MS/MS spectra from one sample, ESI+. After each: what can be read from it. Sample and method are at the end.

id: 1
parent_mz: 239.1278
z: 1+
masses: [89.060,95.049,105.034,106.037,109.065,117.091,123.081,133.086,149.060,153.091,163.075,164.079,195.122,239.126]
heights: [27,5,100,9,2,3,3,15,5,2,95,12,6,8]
label: ["C4H9O2+","C6H7O+","C7H5O+",null,null,null,null,"C6H13O3+","C9H9O2+ (loss of C4H10O2)",null,"C10H11O2+ (loss of C3H8O2)",null,null,"precursor"]
C13H19O4+; most likely C13H18O4 as [M+H]+. No structure assigned. This scan alone may not settle the call. Confidence 0.92. Retention 1.5 min.
Structure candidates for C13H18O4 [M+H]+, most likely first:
0.12 2-[2-(2-methoxyethoxy)ethoxy]-1-phenylethanone, COCCOCCOCC(=O)c1ccccc1
0.08 1-(2-hydroxypropoxy)propan-2-yl benzoate, CC(O)COCC(C)OC(=O)c1ccccc1
0.80 other

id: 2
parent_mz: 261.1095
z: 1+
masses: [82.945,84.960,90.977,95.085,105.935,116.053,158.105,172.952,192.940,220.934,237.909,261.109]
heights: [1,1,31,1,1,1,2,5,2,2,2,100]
The ion is C13H18NaO4+. This ion alone may not settle the call. Retention 1.4 min.

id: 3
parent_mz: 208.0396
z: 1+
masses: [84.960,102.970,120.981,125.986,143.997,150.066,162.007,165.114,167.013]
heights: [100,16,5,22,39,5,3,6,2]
Reads as calcium adduct ion (CaC7H10N3O2+). Confidence 0.80. Retention 1.5 min.

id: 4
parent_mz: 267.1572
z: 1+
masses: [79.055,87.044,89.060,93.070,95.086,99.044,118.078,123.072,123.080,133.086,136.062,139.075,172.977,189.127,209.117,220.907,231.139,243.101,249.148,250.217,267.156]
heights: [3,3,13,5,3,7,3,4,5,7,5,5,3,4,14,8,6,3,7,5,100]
label: ["C6H7+","C4H7O2+","C4H9O2+","C7H9+","C7H11+","C5H7O2+","C9H10+•",null,"C8H11O+","C6H13O3+",null,"C8H11O2+",null,"C13H17O+ (loss of H7NaO3)",null,null,null,null,"C13H22NaO3+ (loss of H2O)",null,"precursor"]
Tentative composition C13H24NaO4+. This scan alone may not settle the call. Confidence 0.64. Retention 1.4 min.

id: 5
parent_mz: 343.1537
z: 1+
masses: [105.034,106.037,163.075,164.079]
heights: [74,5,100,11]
label: ["C7H5O+",null,"C10H11O2+",null]
Tentatively Di(propylene glycol) dibenzoate, CC(COCC(C)OC(=O)c1ccccc1)OC(=O)c1ccccc1 (C20H22O5, [M+H]+). Confidence 0.61. Retention 1.4 min.
Structure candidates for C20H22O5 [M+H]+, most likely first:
0.61 Di(propylene glycol) dibenzoate, CC(COCC(C)OC(=O)c1ccccc1)OC(=O)c1ccccc1
0.11 2-(2-benzoyloxypropoxy)propyl benzoate, CC(COC(=O)c1ccccc1)OCC(C)OC(=O)c1ccccc1
0.10 3-(3-benzoyloxypropoxy)propyl benzoate, O=C(OCCCOCCCOC(=O)c1ccccc1)c1ccccc1
0.09 2-(1-benzoyloxypropan-2-yloxy)propyl benzoate, CC(COC(=O)c1ccccc1)OC(C)COC(=O)c1ccccc1
0.09 other

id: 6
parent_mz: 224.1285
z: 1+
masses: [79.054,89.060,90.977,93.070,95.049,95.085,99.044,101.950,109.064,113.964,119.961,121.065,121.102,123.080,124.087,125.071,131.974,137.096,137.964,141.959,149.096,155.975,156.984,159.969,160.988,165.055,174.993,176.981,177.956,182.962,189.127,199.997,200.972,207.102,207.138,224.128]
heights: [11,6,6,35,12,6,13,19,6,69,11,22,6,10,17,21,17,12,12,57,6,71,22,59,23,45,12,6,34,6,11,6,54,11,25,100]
Tentative composition C12H18NO3+. This scan alone may not settle the call. Much of the strong signal is not assigned to this ion. Retention 1.5 min.

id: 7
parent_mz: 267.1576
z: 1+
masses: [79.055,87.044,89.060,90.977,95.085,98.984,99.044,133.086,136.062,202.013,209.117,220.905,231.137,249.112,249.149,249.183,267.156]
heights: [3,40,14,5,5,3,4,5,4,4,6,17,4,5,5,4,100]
Neutral losses: 2 H2O to 231.137. Fragments with one fitting formula: 95.085 C7H11+, 89.060 C4H9O2+, 87.044 C4H7O2+, 79.055 C6H7+. Often a marker: 89.060 (polyethylene glycol unit); isomers are possible. No formula scored well. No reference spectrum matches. Retention 1.5 min.

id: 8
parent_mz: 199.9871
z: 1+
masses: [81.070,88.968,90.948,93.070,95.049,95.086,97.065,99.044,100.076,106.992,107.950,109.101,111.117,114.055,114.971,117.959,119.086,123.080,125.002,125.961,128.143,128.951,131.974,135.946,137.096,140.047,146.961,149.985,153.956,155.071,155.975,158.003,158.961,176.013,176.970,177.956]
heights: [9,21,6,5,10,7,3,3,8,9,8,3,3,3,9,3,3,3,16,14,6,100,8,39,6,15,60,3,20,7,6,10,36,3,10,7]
Reads as inorganic or metal-containing ion. Confidence 0.80. Retention 1.4 min.

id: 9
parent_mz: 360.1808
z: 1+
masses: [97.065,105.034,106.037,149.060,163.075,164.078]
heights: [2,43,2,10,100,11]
label: [null,"C7H5O+",null,"C9H9O2+","C10H11O2+",null]
Tentatively Di(propylene glycol) dibenzoate, CC(COCC(C)OC(=O)c1ccccc1)OC(=O)c1ccccc1 (C20H22O5, [M+NH4]+). Confidence 0.63. Retention 1.4 min.
Structure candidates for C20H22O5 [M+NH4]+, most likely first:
0.63 Di(propylene glycol) dibenzoate, CC(COCC(C)OC(=O)c1ccccc1)OC(=O)c1ccccc1
0.14 2-(2-benzoyloxypropoxy)propyl benzoate, CC(COC(=O)c1ccccc1)OCC(C)OC(=O)c1ccccc1
0.06 2-(1-benzoyloxypropan-2-yloxy)propyl benzoate, CC(COC(=O)c1ccccc1)OC(C)COC(=O)c1ccccc1
0.04 3-(3-benzoyloxypropoxy)propyl benzoate, O=C(OCCCOCCCOC(=O)c1ccccc1)c1ccccc1
0.13 other

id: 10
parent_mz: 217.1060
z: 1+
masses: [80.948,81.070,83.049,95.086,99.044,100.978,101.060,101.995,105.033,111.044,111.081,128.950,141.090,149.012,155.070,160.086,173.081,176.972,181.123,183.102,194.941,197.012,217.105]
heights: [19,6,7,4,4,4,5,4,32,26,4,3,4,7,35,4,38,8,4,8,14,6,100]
Fragments with one fitting formula: 95.086 C7H11+, 81.070 C6H9+. Formula candidates: C10H17O5+ (score 0.17, explains 65%). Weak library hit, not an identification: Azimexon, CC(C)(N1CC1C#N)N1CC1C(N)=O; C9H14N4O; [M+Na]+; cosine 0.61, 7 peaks. Retention 1.4 min.

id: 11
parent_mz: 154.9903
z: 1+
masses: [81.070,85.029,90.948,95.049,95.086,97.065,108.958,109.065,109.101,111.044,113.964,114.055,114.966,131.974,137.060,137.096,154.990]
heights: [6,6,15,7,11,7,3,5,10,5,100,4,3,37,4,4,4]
Reads as iron adduct ion (FeC4H7N2O+). Confidence 0.92. Retention 1.5 min.

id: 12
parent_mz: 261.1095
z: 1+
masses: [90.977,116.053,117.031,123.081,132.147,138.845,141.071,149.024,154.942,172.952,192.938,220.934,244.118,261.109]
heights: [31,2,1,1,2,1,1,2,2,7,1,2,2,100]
The ion is C13H18NaO4+. This ion alone may not settle the call. Retention 1.5 min.

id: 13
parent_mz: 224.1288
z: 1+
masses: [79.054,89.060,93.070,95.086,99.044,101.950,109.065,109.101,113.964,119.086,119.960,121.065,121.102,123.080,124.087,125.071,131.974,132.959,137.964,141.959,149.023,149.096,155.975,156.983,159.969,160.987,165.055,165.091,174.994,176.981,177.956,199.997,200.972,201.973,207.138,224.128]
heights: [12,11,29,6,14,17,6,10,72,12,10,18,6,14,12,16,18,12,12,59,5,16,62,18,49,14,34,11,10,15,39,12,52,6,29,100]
Tentative composition C12H18NO3+. This scan alone may not settle the call. Much of the strong signal is not assigned to this ion. Retention 1.4 min.

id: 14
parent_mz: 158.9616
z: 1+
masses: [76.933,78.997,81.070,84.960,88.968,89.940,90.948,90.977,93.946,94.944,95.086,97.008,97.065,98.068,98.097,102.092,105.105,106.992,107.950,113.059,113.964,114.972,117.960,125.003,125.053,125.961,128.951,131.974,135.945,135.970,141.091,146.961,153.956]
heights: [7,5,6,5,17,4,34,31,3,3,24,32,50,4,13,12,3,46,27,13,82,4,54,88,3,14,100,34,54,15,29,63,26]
Reads as inorganic or metal-containing ion. Confidence 0.80. Retention 1.5 min.

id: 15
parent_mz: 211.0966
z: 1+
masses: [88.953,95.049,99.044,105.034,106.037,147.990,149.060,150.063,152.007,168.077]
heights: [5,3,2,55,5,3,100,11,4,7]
label: [null,null,null,"C7H5O+",null,null,"C9H9O2+ (loss of C2H6O2)",null,null,null]
Tentatively 2-(2-Hydroxyethoxy)ethyl benzoate, O=C(OCCOCCO)c1ccccc1 (C11H14O4, [M+H]+). Confidence 0.61. Retention 1.5 min.
Structure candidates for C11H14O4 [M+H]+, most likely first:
0.61 2-(2-Hydroxyethoxy)ethyl benzoate, O=C(OCCOCCO)c1ccccc1
0.39 other

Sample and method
Mass spectrometer: Q Exactive
Run type: blank
Method: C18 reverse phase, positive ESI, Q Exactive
Keywords: SEED, untargeted metabolomics, fecal
MassIVE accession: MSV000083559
